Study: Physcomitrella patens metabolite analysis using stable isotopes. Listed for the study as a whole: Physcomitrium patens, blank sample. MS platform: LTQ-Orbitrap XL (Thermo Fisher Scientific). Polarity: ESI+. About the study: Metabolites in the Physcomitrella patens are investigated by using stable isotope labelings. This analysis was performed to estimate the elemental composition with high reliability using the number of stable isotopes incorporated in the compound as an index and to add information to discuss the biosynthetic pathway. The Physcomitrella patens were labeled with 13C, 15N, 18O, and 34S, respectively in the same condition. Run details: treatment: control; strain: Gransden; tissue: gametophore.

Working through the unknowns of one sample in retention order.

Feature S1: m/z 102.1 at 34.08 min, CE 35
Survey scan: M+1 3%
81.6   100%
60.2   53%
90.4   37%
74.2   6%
Tentative composition C5H12NO+. A better scan would help confirm this.

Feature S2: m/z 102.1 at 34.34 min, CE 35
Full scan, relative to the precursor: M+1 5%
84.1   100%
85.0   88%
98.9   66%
Tentative composition C5H12NO+.

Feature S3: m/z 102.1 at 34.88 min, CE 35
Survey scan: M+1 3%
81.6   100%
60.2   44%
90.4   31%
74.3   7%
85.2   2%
Composition C5H12NO+; not identified further. A better scan would help confirm this.

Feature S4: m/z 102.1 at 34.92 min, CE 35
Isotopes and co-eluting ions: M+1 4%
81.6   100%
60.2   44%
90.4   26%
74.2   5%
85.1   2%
Composition C5H12NO+; not identified further. A better scan would help confirm this.

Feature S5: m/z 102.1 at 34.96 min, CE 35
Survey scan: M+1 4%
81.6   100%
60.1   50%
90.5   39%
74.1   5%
Composition C5H12NO+; not identified further. A better scan would help confirm this.

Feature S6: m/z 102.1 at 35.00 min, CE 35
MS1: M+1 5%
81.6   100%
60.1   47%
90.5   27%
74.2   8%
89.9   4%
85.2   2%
Composition C5H12NO+; not identified further. A better scan would help confirm this.

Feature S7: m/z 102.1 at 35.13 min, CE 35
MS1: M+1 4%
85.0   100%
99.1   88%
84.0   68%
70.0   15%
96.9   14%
Composition C5H12NO+; not identified further. A better scan would help confirm this.

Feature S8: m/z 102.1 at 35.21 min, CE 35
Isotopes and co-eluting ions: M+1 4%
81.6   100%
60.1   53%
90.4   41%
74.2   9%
Tentative composition C5H12NO+. A better scan would help confirm this.

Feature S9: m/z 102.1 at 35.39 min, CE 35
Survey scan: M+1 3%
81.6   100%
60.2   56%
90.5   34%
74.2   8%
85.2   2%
Tentative composition C5H12NO+. A better scan would help confirm this.

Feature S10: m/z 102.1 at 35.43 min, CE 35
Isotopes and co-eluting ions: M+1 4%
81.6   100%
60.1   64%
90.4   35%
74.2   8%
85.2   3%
Tentative composition C5H12NO+. A better scan would help confirm this.

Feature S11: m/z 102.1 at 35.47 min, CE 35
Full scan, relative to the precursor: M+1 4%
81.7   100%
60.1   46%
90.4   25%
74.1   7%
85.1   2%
Tentative composition C5H12NO+. A better scan would help confirm this.

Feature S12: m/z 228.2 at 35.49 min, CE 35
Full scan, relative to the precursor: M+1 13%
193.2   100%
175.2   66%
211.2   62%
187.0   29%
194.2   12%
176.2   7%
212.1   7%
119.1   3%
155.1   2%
Tentative composition C13H26NO2+.

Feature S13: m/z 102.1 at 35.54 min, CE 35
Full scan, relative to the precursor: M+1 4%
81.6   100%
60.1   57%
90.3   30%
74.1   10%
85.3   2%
Tentative composition C5H12NO+. A better scan would help confirm this.

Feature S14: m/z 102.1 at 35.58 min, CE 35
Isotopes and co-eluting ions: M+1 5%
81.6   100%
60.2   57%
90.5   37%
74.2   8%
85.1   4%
Tentative composition C5H12NO+. A better scan would help confirm this.

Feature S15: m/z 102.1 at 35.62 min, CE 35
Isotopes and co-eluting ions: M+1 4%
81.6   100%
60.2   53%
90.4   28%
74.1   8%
Tentative composition C5H12NO+. A better scan would help confirm this.
